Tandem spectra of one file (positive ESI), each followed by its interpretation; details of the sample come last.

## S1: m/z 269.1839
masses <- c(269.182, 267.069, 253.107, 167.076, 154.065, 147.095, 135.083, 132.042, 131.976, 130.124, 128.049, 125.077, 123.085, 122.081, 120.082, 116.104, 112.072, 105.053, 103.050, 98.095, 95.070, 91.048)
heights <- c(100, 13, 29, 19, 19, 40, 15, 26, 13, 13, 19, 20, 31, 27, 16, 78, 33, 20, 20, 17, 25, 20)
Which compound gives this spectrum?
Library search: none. Formula: undetermined. Fragments with one fitting formula: 130.124 C7H16NO+, 105.053 C4H9O3+, 98.095 C6H12N+. Eluted at 10.5 min.

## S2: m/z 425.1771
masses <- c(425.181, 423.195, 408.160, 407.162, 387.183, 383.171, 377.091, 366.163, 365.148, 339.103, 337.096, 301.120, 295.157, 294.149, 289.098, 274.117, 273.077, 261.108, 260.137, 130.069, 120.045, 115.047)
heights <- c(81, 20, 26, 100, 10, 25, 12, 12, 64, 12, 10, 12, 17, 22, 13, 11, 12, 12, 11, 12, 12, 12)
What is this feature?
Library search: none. Formula: undetermined. Mass differences fit H2O to 407.162. Eluted at 10.1 min.

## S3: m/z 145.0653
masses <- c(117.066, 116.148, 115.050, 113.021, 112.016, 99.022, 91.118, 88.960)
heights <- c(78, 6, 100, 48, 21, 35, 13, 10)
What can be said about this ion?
Best ion formula, uncertain: C10H9O+. Some main peaks are unassigned, so the spectrum may be mixed. Eluted at 9.6 min.

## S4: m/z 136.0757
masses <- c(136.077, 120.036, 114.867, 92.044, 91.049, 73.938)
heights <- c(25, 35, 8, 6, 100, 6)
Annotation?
Best ion formula, uncertain: C8H10NO+. Some main peaks are unassigned, so the spectrum may be mixed. Eluted at 10.4 min.

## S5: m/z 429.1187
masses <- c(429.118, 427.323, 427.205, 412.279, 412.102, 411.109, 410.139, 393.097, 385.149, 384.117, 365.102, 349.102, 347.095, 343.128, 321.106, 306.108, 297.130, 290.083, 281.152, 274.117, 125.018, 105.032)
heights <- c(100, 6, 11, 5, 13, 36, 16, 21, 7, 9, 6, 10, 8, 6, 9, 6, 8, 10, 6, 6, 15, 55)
assignment <- c("C22H21O9+ (precursor)", NA, NA, NA, NA, "C22H19O8+", NA, "C22H17O7+", NA, NA, "C21H17O6+", "C21H17O5+", NA, NA, NA, NA, NA, NA, NA, NA, NA, "C7H5O+")
Which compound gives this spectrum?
Best ion formula, uncertain: C22H21O9+. (p = 0.60). Eluted at 9.7 min.

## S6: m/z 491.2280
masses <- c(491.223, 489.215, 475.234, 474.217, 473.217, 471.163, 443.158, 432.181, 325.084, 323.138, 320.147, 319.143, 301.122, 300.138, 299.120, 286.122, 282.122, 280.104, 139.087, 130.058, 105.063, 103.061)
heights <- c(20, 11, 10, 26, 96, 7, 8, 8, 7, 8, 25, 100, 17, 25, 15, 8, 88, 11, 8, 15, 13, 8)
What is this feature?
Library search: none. Formula: undetermined. Mass differences fit H2O to 473.217. Eluted at 9.9 min.

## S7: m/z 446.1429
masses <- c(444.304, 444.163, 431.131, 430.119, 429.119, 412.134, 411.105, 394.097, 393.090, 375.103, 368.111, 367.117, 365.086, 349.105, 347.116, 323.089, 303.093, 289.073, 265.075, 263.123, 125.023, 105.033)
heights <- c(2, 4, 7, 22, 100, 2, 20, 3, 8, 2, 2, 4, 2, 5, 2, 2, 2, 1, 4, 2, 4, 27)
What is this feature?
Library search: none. Candidate ion formulas, none certain: C22H24NO9+ (score 0.18, explains 82%). Mass differences fit H2O + NH3 to 411.105. Eluted at 9.8 min.

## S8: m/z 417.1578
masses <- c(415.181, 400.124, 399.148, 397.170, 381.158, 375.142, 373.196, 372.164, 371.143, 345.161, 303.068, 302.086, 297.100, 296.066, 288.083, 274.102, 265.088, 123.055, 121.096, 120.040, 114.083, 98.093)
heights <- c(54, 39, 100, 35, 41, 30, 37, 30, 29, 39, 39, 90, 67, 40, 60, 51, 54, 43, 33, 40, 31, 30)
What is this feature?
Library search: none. Candidate ion formulas, none certain: C20H22FN4O5+ (score 0.80, explains 77%). Top candidate: [M+H]+ of C20H21FN4O5. Assuming C20H22FN4O5+: peaks explained: 399.148 C20H20FN4O4+, 375.142 C18H20FN4O4+, 345.161 C19H22FN2O3+, 274.102 C19H13FN+, 121.096 C4H13N2O2+. Mass differences fit C2H2O to 375.142. Eluted at 9.6 min.

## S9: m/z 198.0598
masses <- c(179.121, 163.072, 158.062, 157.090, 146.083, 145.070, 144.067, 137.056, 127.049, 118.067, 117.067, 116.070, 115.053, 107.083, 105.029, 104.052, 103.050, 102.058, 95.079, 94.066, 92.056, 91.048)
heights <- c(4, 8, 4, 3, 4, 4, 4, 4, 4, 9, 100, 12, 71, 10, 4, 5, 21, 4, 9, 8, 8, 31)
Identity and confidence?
Best ion formula, uncertain: C9H12NO2S+. Some main peaks are unassigned, so the spectrum may be mixed. Eluted at 9.7 min.

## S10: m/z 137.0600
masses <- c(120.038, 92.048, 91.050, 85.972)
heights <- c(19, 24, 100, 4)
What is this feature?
Best ion formula, uncertain: C8H9O2+. Some main peaks are unassigned, so the spectrum may be mixed. Eluted at 10.5 min.

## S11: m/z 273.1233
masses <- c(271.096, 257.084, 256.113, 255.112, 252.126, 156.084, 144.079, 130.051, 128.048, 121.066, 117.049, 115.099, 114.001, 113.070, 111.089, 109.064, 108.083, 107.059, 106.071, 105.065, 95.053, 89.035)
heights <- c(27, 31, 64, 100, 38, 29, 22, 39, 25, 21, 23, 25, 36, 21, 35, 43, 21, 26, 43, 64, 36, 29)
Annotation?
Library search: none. Formula: undetermined. Mass differences fit H2O to 255.112, C5H7NO3 to 144.079. Eluted at 9.8 min.

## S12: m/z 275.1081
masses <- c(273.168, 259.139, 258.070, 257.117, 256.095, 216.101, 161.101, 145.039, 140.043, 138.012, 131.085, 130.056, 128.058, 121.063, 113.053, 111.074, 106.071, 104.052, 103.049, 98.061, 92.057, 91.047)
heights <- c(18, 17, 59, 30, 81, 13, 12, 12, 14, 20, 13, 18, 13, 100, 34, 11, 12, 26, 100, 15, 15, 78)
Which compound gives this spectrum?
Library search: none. Formula: undetermined. Mass differences fit C6H10O5 to 113.053. Fragments with one fitting formula: 140.043 C5H6N3O2+, 131.085 C10H11+. Eluted at 10.0 min.

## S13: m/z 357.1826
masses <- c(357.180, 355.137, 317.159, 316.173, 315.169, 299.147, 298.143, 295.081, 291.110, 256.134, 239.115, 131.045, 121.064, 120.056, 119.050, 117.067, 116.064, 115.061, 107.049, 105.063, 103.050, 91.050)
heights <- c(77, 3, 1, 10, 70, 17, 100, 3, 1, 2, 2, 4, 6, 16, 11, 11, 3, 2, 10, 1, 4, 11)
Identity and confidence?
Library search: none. Candidate ion formulas, none certain: C20H25N2O4+ (score 0.64, explains 84%). Top candidate: [M+H]+ of C20H24N2O4. Assuming C20H25N2O4+: assigned ions: 315.169 C18H23N2O3+, 298.143 C18H20NO3+, 121.064 C8H9O+, 119.050 C8H7O+, 107.049 C7H7O+, 103.050 C3H7N2O2+, 91.050 C2H7N2O2+. Mass differences fit C2H2O to 315.169. Eluted at 9.6 min.

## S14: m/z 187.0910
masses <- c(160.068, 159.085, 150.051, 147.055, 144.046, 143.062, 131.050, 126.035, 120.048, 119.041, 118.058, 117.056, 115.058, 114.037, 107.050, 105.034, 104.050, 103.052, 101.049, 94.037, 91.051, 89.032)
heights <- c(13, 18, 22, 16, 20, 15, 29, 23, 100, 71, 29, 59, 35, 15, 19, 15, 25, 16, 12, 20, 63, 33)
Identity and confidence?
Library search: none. Formula: undetermined. Eluted at 10.4 min.

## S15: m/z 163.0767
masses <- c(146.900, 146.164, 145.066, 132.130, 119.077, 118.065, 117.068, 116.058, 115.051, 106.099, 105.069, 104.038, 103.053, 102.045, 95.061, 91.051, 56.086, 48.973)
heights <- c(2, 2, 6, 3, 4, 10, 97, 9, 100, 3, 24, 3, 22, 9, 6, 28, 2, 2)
assignment <- c(NA, NA, NA, NA, NA, NA, "C9H9+", NA, NA, NA, "C8H9+", NA, "C8H7+", NA, NA, NA, NA, NA)
Which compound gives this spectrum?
Best ion formula, uncertain: C10H11O2+. This ion alone may not settle the call. (p = 0.63). Eluted at 9.7 min.

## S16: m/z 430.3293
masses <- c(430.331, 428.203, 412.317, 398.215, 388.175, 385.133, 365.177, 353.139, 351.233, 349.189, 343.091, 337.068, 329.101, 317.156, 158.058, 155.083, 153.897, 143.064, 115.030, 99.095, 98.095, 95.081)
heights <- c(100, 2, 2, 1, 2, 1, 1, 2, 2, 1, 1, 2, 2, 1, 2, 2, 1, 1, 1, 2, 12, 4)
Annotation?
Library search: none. Candidate ion formulas, none certain: C22H44N3O5+ (score 0.12, explains 30%). Mass differences fit H2O to 412.317. Fragments with one fitting formula: 98.095 C6H12N+. Eluted at 10.3 min.

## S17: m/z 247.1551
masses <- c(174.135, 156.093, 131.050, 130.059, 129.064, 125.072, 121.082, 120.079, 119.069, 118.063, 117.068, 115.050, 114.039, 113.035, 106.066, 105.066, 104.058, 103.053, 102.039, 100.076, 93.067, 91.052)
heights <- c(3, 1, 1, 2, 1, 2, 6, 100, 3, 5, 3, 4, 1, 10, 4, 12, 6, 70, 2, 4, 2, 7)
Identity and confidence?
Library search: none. Candidate ion formulas, none certain: C12H23O5+ (score 0.42, explains 47%). Eluted at 10.1 min.

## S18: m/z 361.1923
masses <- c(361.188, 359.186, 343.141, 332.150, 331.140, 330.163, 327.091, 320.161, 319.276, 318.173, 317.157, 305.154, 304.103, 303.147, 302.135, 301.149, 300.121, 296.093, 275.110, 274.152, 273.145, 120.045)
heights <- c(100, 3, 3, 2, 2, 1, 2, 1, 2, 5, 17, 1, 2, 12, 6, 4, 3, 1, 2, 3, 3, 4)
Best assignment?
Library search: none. Formula: undetermined. Eluted at 9.5 min.

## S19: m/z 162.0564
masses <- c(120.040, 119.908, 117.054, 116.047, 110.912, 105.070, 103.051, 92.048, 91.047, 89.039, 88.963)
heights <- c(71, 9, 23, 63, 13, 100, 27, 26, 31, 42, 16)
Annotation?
Ion C9H8NO2+, likely [M+H]+ of C9H7NO2; structure open. Some main peaks are unassigned, so the spectrum may be mixed. Eluted at 9.5 min.

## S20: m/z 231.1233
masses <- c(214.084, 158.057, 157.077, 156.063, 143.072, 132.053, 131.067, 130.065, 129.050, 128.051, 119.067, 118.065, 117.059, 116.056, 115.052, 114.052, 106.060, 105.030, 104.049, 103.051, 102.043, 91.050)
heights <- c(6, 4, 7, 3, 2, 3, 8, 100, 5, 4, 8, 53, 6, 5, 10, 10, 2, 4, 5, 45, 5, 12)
assignment <- c(NA, NA, NA, NA, NA, NA, NA, "C9H8N+", NA, NA, NA, "C8H8N+", NA, NA, NA, NA, NA, NA, "C7H6N+", NA, NA, NA)
What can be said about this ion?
Best ion formula, uncertain: C10H16N4NaO+. (p = 0.51). Eluted at 10.3 min.

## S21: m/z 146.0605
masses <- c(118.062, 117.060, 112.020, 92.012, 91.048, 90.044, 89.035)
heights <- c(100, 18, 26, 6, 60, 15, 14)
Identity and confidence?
Composition C9H8NO+; not identified further. Some main peaks are unassigned, so the spectrum may be mixed. Eluted at 9.9 min.

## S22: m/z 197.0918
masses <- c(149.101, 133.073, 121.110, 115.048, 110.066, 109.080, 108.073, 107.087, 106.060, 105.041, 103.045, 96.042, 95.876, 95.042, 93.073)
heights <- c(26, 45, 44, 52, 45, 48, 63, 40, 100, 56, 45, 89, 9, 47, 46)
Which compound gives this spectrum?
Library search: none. Formula: undetermined. Mass differences fit CH2O2 + H2O to 133.073. Fragments with one fitting formula: 115.048 C4H7N2O2+. Eluted at 9.9 min.

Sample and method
Organism: Streptomyces
Mass spectrometer: micrOTOF-Q II
Preparation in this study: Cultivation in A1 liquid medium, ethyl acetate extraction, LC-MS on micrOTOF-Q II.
Study design: Marine bacteria isolated from Brazilian waters were grown in A1 liquid medium and extracted with ethyl acetate. The design compares different isolates against a medium-only control.
Sample metadata: material: bacterial culture extract; extract: ethyl acetate; medium: A1 liquid medium; strain: BRB-033; method: micrOTOF-Q II
Project: Marine Bacteria from Sao / Brazil
